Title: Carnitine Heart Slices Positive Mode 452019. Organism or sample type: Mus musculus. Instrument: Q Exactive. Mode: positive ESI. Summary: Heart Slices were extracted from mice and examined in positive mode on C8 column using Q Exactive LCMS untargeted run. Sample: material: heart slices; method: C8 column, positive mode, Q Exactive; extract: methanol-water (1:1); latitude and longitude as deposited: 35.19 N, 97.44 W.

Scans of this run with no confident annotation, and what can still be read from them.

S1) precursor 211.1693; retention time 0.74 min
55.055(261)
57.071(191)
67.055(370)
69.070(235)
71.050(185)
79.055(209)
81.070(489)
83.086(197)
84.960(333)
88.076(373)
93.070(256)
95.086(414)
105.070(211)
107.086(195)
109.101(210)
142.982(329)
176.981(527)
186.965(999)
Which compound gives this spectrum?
Fragments with one fitting formula: 109.101 C8H13+, 107.086 C8H11+, 95.086 C7H11+, 93.070 C7H9+, 83.086 C6H11+, 81.070 C6H9+, 79.055 C6H7+, 71.050 C4H7O+, 69.070 C5H9+, 67.055 C5H7+, 57.071 C4H9+, 55.055 C4H7+.

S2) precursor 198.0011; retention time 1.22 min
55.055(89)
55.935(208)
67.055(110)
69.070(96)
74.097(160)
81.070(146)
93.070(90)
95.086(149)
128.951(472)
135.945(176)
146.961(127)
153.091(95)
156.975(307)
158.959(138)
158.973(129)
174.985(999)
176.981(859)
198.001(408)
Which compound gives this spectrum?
Not annotated.

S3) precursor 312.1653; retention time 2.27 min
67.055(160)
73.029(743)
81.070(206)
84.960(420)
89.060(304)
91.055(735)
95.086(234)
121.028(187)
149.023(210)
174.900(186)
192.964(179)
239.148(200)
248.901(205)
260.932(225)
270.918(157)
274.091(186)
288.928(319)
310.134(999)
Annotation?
Ion formula probably C12H26NO8+. This spectrum alone may not be enough to confirm it.

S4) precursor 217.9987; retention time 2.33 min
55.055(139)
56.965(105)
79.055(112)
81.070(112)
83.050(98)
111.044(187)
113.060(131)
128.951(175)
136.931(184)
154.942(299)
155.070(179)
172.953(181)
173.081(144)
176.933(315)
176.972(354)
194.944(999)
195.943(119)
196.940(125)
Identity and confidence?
Likely inorganic or metal-containing ion. (p = 0.80)

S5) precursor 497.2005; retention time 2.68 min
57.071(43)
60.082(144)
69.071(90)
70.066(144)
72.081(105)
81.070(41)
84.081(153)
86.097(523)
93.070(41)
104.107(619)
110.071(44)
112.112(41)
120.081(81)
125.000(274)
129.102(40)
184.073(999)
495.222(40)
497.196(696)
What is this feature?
Fragments with one fitting formula: 120.081 C8H10N+, 104.107 C5H14NO+, 86.097 C5H12N+, 84.081 C5H10N+, 72.081 C4H10N+, 70.066 C4H8N+, 69.071 C5H9+, 60.082 C3H10N+.

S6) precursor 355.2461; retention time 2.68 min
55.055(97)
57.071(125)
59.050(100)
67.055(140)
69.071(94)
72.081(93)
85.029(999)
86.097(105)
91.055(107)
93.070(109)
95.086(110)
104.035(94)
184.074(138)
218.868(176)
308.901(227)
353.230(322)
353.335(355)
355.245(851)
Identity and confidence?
Fragments with one fitting formula: 104.035 C3H6NO3+, 95.086 C7H11+, 93.070 C7H9+, 91.055 C7H7+, 86.097 C5H12N+, 85.029 C4H5O2+, 72.081 C4H10N+, 69.071 C5H9+, 67.055 C5H7+, 59.050 C3H7O+, 57.071 C4H9+, 55.055 C4H7+.

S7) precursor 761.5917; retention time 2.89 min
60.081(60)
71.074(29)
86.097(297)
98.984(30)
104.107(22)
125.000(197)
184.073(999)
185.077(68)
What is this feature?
Fragments with one fitting formula: 86.097 C5H12N+, 60.081 C3H10N+.

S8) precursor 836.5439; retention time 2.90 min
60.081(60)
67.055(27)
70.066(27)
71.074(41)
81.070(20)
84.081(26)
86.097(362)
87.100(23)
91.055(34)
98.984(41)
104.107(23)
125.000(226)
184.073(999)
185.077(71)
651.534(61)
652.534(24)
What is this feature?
Fragments with one fitting formula: 86.097 C5H12N+, 60.081 C3H10N+.

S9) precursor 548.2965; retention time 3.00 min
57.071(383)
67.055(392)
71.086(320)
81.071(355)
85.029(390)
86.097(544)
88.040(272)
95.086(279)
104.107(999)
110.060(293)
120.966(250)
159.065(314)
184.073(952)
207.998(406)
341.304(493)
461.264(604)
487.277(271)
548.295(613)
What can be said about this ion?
Ion formula probably C24H48NNaO9P+. (p = 0.80).
Fragment ions: 57.071 C4H9+ | 67.055 C5H7+ | 71.086 C5H11+ | 81.071 C6H9+ | 85.029 C4H5O2+ | 86.097 C5H12N+ | 88.040 C3H6NO2+ | 95.086 C7H11+ | 104.107 C5H14NO+ | 110.060 C6H8NO+ | 159.065 C7H11O4+ | 207.998 C3H8NNaO6P+ | 548.295 C24H48NNaO9P+ precursor

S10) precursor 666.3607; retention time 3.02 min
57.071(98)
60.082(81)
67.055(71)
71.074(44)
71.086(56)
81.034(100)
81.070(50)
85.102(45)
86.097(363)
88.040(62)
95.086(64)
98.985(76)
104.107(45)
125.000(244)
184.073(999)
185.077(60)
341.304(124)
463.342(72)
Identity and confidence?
Tentatively the lipid PS 25:2;O2 (C31H56NO12P, [M+H]+). (p = 0.85).
Fragment ions: 57.071 C4H9+ | 60.082 C3H10N+ | 67.055 C5H7+ | 71.086 C5H11+ | 81.034 C5H5O+ | 81.070 C6H9+ | 85.102 C6H13+ | 86.097 C5H12N+ | 88.040 C3H6NO2+ | 95.086 C7H11+ | 98.985 H4O4P+ | 104.107 C5H14NO+ | 125.000 C2H6O4P+ | 184.073 C5H15NO4P+ | 463.342 C28H47O5+

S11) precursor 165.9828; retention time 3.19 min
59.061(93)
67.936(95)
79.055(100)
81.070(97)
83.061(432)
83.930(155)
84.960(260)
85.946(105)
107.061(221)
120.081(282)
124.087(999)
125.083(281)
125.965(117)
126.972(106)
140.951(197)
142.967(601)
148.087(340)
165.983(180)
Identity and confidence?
Unknown.

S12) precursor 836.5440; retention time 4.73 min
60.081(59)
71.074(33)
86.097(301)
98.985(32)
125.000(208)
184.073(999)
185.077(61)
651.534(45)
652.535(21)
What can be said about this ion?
Fragments with one fitting formula: 86.097 C5H12N+, 60.081 C3H10N+.

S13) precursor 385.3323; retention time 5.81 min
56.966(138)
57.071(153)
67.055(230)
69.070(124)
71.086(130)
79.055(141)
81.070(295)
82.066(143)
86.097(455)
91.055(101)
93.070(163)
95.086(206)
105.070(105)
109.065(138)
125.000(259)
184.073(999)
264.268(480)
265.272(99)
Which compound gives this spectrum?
Fragments with one fitting formula: 109.065 C7H9O+, 105.070 C8H9+, 95.086 C7H11+, 93.070 C7H9+, 91.055 C7H7+, 86.097 C5H12N+, 82.066 C5H8N+, 81.070 C6H9+, 79.055 C6H7+, 71.086 C5H11+, 69.070 C5H9+, 67.055 C5H7+, 57.071 C4H9+.

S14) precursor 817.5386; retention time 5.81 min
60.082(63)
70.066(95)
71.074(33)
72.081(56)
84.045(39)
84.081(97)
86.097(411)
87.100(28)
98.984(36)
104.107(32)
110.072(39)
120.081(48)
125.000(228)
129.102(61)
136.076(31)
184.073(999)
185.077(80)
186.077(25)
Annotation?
Fragments with one fitting formula: 129.102 C6H13N2O+, 86.097 C5H12N+, 84.081 C5H10N+, 72.081 C4H10N+, 70.066 C4H8N+, 60.082 C3H10N+.

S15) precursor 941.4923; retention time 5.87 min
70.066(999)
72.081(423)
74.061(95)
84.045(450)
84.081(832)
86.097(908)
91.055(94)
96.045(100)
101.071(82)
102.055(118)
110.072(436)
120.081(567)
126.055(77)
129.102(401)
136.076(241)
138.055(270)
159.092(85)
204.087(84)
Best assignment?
Fragments with one fitting formula: 159.092 C10H11N2+, 136.076 C8H10NO+, 129.102 C6H13N2O+, 126.055 C6H8NO2+, 120.081 C8H10N+, 110.072 C5H8N3+, 102.055 C4H8NO2+, 101.071 C4H9N2O+, 96.045 C5H6NO+, 91.055 C7H7+, 86.097 C5H12N+, 84.081 C5H10N+, 84.045 C4H6NO+, 74.061 C3H8NO+, 72.081 C4H10N+, 70.066 C4H8N+.

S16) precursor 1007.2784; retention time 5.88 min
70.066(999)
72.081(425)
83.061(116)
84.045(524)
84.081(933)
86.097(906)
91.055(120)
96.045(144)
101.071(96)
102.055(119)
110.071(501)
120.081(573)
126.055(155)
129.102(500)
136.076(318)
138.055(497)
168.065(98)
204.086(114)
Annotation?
Fragments with one fitting formula: 126.055 C6H8NO2+, 120.081 C8H10N+, 110.071 C5H8N3+, 102.055 C4H8NO2+, 101.071 C4H9N2O+, 96.045 C5H6NO+, 91.055 C7H7+, 86.097 C5H12N+, 84.081 C5H10N+, 84.045 C4H6NO+, 83.061 C4H7N2+, 72.081 C4H10N+, 70.066 C4H8N+.

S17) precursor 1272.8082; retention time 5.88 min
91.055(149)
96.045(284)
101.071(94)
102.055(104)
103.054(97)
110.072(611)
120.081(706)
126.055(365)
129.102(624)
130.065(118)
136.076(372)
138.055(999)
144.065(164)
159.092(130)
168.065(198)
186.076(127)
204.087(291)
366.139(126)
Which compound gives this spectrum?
Fragments with one fitting formula: 159.092 C10H11N2+, 144.065 C6H10NO3+, 130.065 C9H8N+, 120.081 C8H10N+, 110.072 C5H8N3+, 103.054 C8H7+, 102.055 C4H8NO2+, 101.071 C4H9N2O+, 96.045 C5H6NO+, 91.055 C7H7+.

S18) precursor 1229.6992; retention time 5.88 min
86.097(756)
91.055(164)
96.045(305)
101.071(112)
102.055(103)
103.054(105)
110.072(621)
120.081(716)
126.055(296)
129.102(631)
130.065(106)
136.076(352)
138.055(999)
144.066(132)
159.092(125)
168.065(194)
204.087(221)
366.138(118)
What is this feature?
Fragments with one fitting formula: 159.092 C10H11N2+, 144.066 C6H10NO3+, 130.065 C9H8N+, 129.102 C6H13N2O+, 126.055 C6H8NO2+, 120.081 C8H10N+, 110.072 C5H8N3+, 103.054 C8H7+, 102.055 C4H8NO2+, 101.071 C4H9N2O+, 96.045 C5H6NO+, 91.055 C7H7+, 86.097 C5H12N+.

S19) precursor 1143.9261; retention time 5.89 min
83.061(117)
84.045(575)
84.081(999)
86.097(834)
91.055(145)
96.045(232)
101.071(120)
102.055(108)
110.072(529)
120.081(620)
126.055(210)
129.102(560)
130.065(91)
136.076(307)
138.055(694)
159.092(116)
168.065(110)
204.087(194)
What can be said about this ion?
Fragments with one fitting formula: 159.092 C10H11N2+, 130.065 C9H8N+, 129.102 C6H13N2O+, 126.055 C6H8NO2+, 120.081 C8H10N+, 110.072 C5H8N3+, 102.055 C4H8NO2+, 101.071 C4H9N2O+, 96.045 C5H6NO+, 91.055 C7H7+, 86.097 C5H12N+, 84.081 C5H10N+, 84.045 C4H6NO+, 83.061 C4H7N2+.

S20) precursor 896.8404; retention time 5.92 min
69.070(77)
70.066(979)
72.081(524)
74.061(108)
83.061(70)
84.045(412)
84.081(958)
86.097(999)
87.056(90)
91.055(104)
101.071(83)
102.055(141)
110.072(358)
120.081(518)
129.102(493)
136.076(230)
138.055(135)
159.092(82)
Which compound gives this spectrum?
Fragments with one fitting formula: 159.092 C10H11N2+, 136.076 C8H10NO+, 129.102 C6H13N2O+, 120.081 C8H10N+, 110.072 C5H8N3+, 102.055 C4H8NO2+, 101.071 C4H9N2O+, 91.055 C7H7+, 87.056 C3H7N2O+, 86.097 C5H12N+, 84.081 C5H10N+, 84.045 C4H6NO+, 83.061 C4H7N2+, 74.061 C3H8NO+, 72.081 C4H10N+, 70.066 C4H8N+, 69.070 C5H9+.

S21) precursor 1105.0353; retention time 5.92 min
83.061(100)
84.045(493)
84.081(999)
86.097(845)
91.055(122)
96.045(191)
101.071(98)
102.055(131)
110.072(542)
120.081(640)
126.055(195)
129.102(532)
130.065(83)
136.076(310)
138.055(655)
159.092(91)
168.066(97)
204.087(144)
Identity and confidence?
Fragments with one fitting formula: 159.092 C10H11N2+, 130.065 C9H8N+, 120.081 C8H10N+, 110.072 C5H8N3+, 102.055 C4H8NO2+, 101.071 C4H9N2O+, 96.045 C5H6NO+, 91.055 C7H7+, 86.097 C5H12N+, 84.081 C5H10N+, 84.045 C4H6NO+, 83.061 C4H7N2+.

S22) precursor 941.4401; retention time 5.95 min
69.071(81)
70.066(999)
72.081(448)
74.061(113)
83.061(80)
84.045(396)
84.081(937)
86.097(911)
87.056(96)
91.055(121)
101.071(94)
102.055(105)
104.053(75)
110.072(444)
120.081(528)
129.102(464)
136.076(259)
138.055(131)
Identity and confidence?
Fragments with one fitting formula: 138.055 C7H8NO2+, 120.081 C8H10N+, 110.072 C5H8N3+, 102.055 C4H8NO2+, 101.071 C4H9N2O+, 91.055 C7H7+, 87.056 C3H7N2O+, 86.097 C5H12N+, 84.081 C5H10N+, 84.045 C4H6NO+, 83.061 C4H7N2+, 74.061 C3H8NO+, 72.081 C4H10N+, 70.066 C4H8N+, 69.071 C5H9+.

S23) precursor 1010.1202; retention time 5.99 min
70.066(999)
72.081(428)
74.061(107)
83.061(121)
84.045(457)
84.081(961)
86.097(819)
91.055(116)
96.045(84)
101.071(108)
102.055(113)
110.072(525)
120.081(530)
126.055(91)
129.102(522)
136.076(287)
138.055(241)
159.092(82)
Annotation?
Fragments with one fitting formula: 159.092 C10H11N2+, 136.076 C8H10NO+, 129.102 C6H13N2O+, 126.055 C6H8NO2+, 120.081 C8H10N+, 110.072 C5H8N3+, 102.055 C4H8NO2+, 101.071 C4H9N2O+, 96.045 C5H6NO+, 91.055 C7H7+, 86.097 C5H12N+, 84.081 C5H10N+, 84.045 C4H6NO+, 83.061 C4H7N2+, 74.061 C3H8NO+, 72.081 C4H10N+, 70.066 C4H8N+.

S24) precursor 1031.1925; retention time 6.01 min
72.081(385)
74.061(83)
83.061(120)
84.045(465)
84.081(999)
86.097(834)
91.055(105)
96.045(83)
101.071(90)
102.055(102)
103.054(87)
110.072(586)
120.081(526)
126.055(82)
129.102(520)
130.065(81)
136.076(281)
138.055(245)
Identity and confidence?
Fragments with one fitting formula: 138.055 C7H8NO2+, 136.076 C8H10NO+, 130.065 C9H8N+, 129.102 C6H13N2O+, 126.055 C6H8NO2+, 120.081 C8H10N+, 110.072 C5H8N3+, 103.054 C8H7+, 102.055 C4H8NO2+, 101.071 C4H9N2O+, 96.045 C5H6NO+, 91.055 C7H7+, 86.097 C5H12N+, 84.081 C5H10N+, 84.045 C4H6NO+, 83.061 C4H7N2+, 74.061 C3H8NO+, 72.081 C4H10N+.

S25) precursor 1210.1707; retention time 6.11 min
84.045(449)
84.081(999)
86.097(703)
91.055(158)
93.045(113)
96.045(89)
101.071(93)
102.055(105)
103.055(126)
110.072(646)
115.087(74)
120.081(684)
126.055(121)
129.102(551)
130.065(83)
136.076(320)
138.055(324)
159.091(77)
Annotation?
Fragments with one fitting formula: 159.091 C10H11N2+, 138.055 C7H8NO2+, 136.076 C8H10NO+, 130.065 C9H8N+, 126.055 C6H8NO2+, 120.081 C8H10N+, 115.087 C5H11N2O+, 110.072 C5H8N3+, 103.055 C8H7+, 102.055 C4H8NO2+, 101.071 C4H9N2O+, 96.045 C5H6NO+, 93.045 C5H5N2+, 91.055 C7H7+, 86.097 C5H12N+, 84.081 C5H10N+, 84.045 C4H6NO+.
